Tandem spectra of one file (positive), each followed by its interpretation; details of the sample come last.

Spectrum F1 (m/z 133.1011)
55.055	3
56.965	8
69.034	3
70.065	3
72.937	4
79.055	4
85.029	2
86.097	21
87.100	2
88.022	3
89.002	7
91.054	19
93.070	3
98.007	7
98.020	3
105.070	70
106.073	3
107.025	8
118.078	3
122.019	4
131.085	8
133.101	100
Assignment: Precursor loses C2H4 to 105.070, C3H6 to 91.054. Low-mass fragments fit 131.085 C10H11+, 105.070 C8H9+, 91.054 C7H7+, 79.055 C6H7+. Often a marker: 91.054 (benzyl or tropylium); isomers are possible. No confident formula. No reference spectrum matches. It comes off at 2.2 min.

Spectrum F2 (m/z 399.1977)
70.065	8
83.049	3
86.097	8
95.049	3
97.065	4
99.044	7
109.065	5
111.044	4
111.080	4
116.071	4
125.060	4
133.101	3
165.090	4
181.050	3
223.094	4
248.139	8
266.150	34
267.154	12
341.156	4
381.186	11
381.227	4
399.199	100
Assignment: Precursor loses H2O to 381.186. Low-mass fragments fit 116.071 C5H10NO2+, 86.097 C5H12N+, 70.065 C4H8N+. Often a marker: 86.097 (leucine or isoleucine immonium), 70.065 (proline immonium); isomers are possible. No confident formula. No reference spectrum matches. It comes off at 2.2 min.

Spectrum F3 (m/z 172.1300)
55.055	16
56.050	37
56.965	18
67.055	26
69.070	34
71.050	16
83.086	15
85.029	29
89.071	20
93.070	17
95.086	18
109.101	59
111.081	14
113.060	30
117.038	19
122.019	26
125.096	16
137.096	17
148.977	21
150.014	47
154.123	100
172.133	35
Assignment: No confident formula. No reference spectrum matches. It comes off at 2.2 min.

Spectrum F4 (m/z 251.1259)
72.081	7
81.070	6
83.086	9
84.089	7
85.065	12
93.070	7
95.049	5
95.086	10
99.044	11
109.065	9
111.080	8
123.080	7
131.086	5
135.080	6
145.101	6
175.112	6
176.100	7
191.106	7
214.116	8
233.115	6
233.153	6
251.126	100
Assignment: Ion formula probably C12H20NaO4+. It comes off at 2.2 min.
Peaks:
  251.126 C12H20NaO4+ precursor
  233.115 C12H18NaO3+ loss of H2O
  191.106 C12H15O2+ loss of H5NaO2
  175.112 C12H15O+ loss of H5NaO3
  145.101 C11H13+
  131.086 C10H11+
  111.080 C7H11O+
  109.065 C7H9O+
  99.044 C5H7O2+
  95.086 C7H11+
  95.049 C6H7O+
  93.070 C7H9+
  85.065 C5H9O+
  83.086 C6H11+
  81.070 C6H9+

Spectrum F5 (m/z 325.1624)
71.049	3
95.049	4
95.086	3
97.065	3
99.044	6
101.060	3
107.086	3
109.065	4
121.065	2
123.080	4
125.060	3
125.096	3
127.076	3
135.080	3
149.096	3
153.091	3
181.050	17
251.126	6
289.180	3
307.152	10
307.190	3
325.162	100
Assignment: Likely formula C15H26O6 ([M+Na]+, ion C15H26NaO6+). It comes off at 2.2 min.
Peaks:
  325.162 C15H26NaO6+ precursor
  307.152 C15H24NaO5+ loss of H2O
  251.126 C12H20NaO4+ loss of C3H6O2
  153.091 C9H13O2+
  127.076 C7H11O2+
  125.060 C7H9O2+
  121.065 C8H9O+
  109.065 C7H9O+
  107.086 C8H11+
  101.060 C5H9O2+
  99.044 C5H7O2+
  97.065 C6H9O+
  95.086 C7H11+
  95.049 C6H7O+
  71.049 C4H7O+

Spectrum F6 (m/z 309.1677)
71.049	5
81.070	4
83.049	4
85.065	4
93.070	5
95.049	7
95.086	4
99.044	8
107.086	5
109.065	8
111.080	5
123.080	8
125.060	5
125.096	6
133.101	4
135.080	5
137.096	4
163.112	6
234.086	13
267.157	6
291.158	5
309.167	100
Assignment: Ion formula probably C15H26NaO5+. It comes off at 2.2 min.
Peaks:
  309.167 C15H26NaO5+ precursor
  291.158 C15H24NaO4+ loss of H2O
  267.157 C13H24NaO4+ loss of C2H2O
  163.112 C11H15O+
  137.096 C9H13O+
  125.060 C7H9O2+
  111.080 C7H11O+
  109.065 C7H9O+
  107.086 C8H11+
  99.044 C5H7O2+
  95.086 C7H11+
  95.049 C6H7O+
  93.070 C7H9+
  85.065 C5H9O+
  83.049 C5H7O+
  81.070 C6H9+
  71.049 C4H7O+

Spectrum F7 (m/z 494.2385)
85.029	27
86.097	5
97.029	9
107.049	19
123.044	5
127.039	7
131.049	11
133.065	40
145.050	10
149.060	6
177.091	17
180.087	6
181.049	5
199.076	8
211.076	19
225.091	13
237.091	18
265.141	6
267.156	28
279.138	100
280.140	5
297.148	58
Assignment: Likely formula C25H32O9 ([M+NH4]+, ion C25H36NO9+). It comes off at 2.2 min.
Peaks:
  297.148 C19H21O3+
  237.091 C16H13O2+
  225.091 C15H13O2+
  211.076 C14H11O2+
  199.076 C13H11O2+
  181.049 C9H9O4+
  180.087 C6H14NO5+
  177.091 C11H13O2+
  149.060 C9H9O2+
  145.050 C6H9O4+
  133.065 C9H9O+
  131.049 C9H7O+
  127.039 C6H7O3+
  123.044 C7H7O2+
  107.049 C7H7O+
  97.029 C5H5O2+
  85.029 C4H5O2+

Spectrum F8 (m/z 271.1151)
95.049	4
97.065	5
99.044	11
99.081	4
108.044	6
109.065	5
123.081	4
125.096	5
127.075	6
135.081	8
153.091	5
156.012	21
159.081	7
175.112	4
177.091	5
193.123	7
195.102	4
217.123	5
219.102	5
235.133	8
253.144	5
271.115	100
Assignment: Ion formula probably C11H20NaO6+. This ion alone may not settle the call. It comes off at 2.3 min.
Peaks:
  271.115 C11H20NaO6+ precursor
  195.102 C11H15O3+ loss of H5NaO3
  177.091 C11H13O2+ loss of H7NaO4
  153.091 C9H13O2+
  127.075 C7H11O2+
  109.065 C7H9O+
  99.081 C6H11O+
  99.044 C5H7O2+
  97.065 C6H9O+
  95.049 C6H7O+

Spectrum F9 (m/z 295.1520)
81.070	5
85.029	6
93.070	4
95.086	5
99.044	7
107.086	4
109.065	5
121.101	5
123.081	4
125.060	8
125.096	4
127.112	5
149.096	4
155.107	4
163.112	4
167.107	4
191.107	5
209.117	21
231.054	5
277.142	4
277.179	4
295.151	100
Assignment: Likely formula C14H24O5 ([M+Na]+, ion C14H24NaO5+). It comes off at 2.3 min.
Peaks:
  295.151 C14H24NaO5+ precursor
  277.142 C14H22NaO4+ loss of H2O
  209.117 C12H17O3+ loss of C2H7NaO2
  191.107 C12H15O2+
  167.107 C10H15O2+
  163.112 C11H15O+
  155.107 C9H15O2+
  127.112 C8H15O+
  125.060 C7H9O2+
  109.065 C7H9O+
  107.086 C8H11+
  99.044 C5H7O2+
  95.086 C7H11+
  93.070 C7H9+
  85.029 C4H5O2+
  81.070 C6H9+

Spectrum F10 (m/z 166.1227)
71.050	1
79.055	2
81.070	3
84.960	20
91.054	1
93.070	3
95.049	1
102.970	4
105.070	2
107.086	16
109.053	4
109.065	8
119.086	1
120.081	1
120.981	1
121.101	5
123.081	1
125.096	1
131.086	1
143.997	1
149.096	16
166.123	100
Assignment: The ion is C10H16NO+. It comes off at 2.3 min.
Peaks:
  166.123 C10H16NO+ precursor
  131.086 C10H11+ loss of H2O + NH3
  120.081 C8H10N+ loss of C2H6O
  119.086 C9H11+ loss of CH5NO
  109.065 C7H9O+ loss of C3H7N
  109.053 C6H7NO+•
  107.086 C8H11+ loss of C2H5NO
  105.070 C8H9+ loss of C2H7NO
  95.049 C6H7O+ loss of C4H9N
  93.070 C7H9+ loss of C3H7NO
  91.054 C7H7+ loss of C3H9NO
  81.070 C6H9+ loss of C4H7NO
  79.055 C6H7+ loss of C4H9NO
  71.050 C4H7O+ loss of C6H9N

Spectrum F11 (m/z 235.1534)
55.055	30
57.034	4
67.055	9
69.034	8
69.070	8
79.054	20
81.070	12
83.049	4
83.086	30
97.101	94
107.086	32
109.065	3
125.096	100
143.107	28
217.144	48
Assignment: A weak lead: MG 8:0;O, C11H22O5, [M+H]+. It comes off at 2.3 min.
Peaks:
  217.144 C11H21O4+ loss of H2O
  143.107 C8H15O2+ loss of C3H8O3
  107.086 C8H11+
  97.101 C7H13+
  83.086 C6H11+
  81.070 C6H9+
  79.054 C6H7+
  69.070 C5H9+
  69.034 C4H5O+
  67.055 C5H7+
  57.034 C3H5O+
  55.055 C4H7+

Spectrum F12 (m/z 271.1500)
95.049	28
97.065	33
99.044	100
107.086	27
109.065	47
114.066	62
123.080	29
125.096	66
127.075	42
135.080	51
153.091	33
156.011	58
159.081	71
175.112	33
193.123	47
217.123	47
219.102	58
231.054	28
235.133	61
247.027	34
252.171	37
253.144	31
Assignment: Low-mass fragments fit 107.086 C8H11+. No confident formula. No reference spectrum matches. It comes off at 2.3 min.

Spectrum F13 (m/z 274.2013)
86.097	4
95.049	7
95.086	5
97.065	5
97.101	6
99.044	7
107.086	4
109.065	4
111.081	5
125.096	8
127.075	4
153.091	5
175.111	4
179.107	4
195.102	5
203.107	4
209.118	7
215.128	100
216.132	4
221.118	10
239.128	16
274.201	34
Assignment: Likely formula C14H28NO4 ([M]+, ion C14H28NO4+). It comes off at 2.3 min.
Structure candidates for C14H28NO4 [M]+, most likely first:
  2-(8-carboxyoctanoyloxy)ethyl-trimethylazanium, C[N+](C)(C)CCOC(=O)CCCCCCCC(=O)O (in silico): 0.11
  other: 0.89
Peaks:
  274.201 C14H28NO4+ precursor
  215.128 C11H19O4+ loss of C3H9N
  127.075 C7H11O2+
  111.081 C7H11O+
  107.086 C8H11+
  99.044 C5H7O2+
  97.101 C7H13+
  97.065 C6H9O+
  95.086 C7H11+
  95.049 C6H7O+
  86.097 C5H12N+

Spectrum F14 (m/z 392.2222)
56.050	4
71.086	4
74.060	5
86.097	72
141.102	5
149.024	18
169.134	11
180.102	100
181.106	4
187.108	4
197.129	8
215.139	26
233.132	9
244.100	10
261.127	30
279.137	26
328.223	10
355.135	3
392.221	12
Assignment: Likely formula C17H33N3O5S ([M+H]+, ion C17H34N3O5S+). Class: Polypeptides. It comes off at 2.3 min.
Peaks:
  392.221 C17H34N3O5S+ precursor
  328.223 C16H30N3O4+ loss of CH4OS
  279.137 C11H23N2O4S+
  261.127 C11H21N2O3S+
  244.100 C11H18NO3S+
  233.132 C10H21N2O2S+
  215.139 C10H19N2O3+
  197.129 C10H17N2O2+
  180.102 C10H14NO2+
  169.134 C9H17N2O+
  149.024 C8H5O3+
  141.102 C7H13N2O+
  86.097 C5H12N+
  74.060 C3H8NO+
  56.050 C3H6N+

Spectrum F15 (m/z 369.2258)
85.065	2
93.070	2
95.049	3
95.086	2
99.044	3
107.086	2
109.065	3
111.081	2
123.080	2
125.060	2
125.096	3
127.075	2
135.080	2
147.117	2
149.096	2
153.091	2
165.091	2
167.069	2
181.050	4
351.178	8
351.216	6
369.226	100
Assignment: Precursor loses H2O to 351.216. Low-mass fragments fit 147.117 C11H15+, 107.086 C8H11+, 95.086 C7H11+, 93.070 C7H9+. No confident formula. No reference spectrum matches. It comes off at 2.3 min.

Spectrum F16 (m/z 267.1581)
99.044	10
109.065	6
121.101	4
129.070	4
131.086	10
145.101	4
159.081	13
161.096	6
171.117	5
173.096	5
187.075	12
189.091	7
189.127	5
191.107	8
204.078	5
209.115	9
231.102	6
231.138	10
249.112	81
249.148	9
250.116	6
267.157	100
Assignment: Precursor loses H2O to 249.148, 2 H2O to 231.138. Low-mass fragments fit 145.101 C11H13+, 131.086 C10H11+. No confident formula. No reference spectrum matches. It comes off at 2.3 min.

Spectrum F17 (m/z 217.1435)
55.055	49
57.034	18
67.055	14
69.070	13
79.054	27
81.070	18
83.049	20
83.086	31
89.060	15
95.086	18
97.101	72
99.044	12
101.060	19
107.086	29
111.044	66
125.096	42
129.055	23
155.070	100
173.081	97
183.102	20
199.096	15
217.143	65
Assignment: [M+H]+ of C11H20O4; a weak lead is 10-Methoxy-10-oxodecanoic acid, COC(=O)CCCCCCCCC(=O)O or something close to it. It comes off at 2.3 min.
Peaks:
  217.143 C11H21O4+ precursor
  183.102 C10H15O3+ loss of CH6O
  173.081 C8H13O4+ loss of C3H8
  155.070 C8H11O3+ loss of C3H10O
  129.055 C6H9O3+ loss of C5H12O
  111.044 C6H7O2+
  107.086 C8H11+
  101.060 C5H9O2+
  99.044 C5H7O2+
  97.101 C7H13+
  95.086 C7H11+
  89.060 C4H9O2+
  83.086 C6H11+
  83.049 C5H7O+
  81.070 C6H9+
  79.054 C6H7+
  69.070 C5H9+
  67.055 C5H7+
  57.034 C3H5O+
  55.055 C4H7+

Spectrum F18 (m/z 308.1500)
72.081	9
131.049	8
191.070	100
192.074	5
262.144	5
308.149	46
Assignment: Ion formula probably C16H22NO5+. It comes off at 2.3 min.
Peaks:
  308.149 C16H22NO5+ precursor
  262.144 C15H20NO3+ loss of CH2O2
  191.070 C11H11O3+
  131.049 C9H7O+
  72.081 C4H10N+

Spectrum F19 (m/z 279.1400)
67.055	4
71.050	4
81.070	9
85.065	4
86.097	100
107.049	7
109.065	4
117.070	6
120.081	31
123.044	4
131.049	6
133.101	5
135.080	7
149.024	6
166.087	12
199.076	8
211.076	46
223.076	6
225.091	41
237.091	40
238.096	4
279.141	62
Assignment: Low-mass fragments fit 117.070 C9H9+, 81.070 C6H9+. No confident formula. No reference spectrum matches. It comes off at 2.3 min.

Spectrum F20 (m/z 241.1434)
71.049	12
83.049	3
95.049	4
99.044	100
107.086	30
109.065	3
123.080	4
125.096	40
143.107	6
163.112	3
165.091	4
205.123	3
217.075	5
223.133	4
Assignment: Likely formula C13H20O4 ([M+H]+, ion C13H21O4+). It comes off at 2.3 min.
Structure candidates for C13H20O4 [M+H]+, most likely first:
  6,6-dimethylundecane-2,5,7,10-tetrone, CC(=O)CCC(=O)C(C)(C)C(=O)CCC(C)=O (in silico): 0.13
  tridecane-2,5,9,12-tetrone, CC(=O)CCC(=O)CCCC(=O)CCC(C)=O: 0.08
  CC12CCC3(OO1)C(C)(C)CCC(=O)C3(C)O2: 0.03
  other: 0.76
Peaks:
  223.133 C13H19O3+ loss of H2O
  143.107 C8H15O2+ loss of C5H6O2
  107.086 C8H11+
  99.044 C5H7O2+
  71.049 C4H7O+

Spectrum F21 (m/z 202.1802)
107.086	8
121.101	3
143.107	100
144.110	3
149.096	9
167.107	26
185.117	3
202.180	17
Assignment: Likely Hexanoylcholine, CCCCCC(=O)OCC[N+](C)(C)C (C11H24NO2, [M]+). Class: Organonitrogen compounds. It comes off at 2.3 min.
Structure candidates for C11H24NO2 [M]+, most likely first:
  Hexanoylcholine, CCCCCC(=O)OCC[N+](C)(C)C: 0.72
  other: 0.28
Peaks:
  202.180 C11H24NO2+ precursor
  143.107 C8H15O2+ (piece *CCOC(=O)CCCCC)
  107.086 C8H11+ loss of C3H13NO2

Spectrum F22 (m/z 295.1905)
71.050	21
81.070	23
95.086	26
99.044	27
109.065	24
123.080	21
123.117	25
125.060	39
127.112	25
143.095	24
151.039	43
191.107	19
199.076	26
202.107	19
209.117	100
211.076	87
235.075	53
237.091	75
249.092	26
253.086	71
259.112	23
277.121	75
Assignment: Ion formula probably C17H27O4+. It comes off at 2.4 min.
Peaks:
  209.117 C12H17O3+ loss of C5H10O
  191.107 C12H15O2+
  151.039 C8H7O3+
  127.112 C8H15O+
  125.060 C7H9O2+
  123.117 C9H15+
  109.065 C7H9O+
  99.044 C5H7O2+
  95.086 C7H11+
  81.070 C6H9+
  71.050 C4H7O+

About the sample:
Source: Homo sapiens
MS platform: Q Exactive
Run details: material: vagina; extract: ethanol-water (9:1); method: C18 positive ESI, Q Exactive; clinical group: healthy
Data set: Amerindians UrbanizationGradient
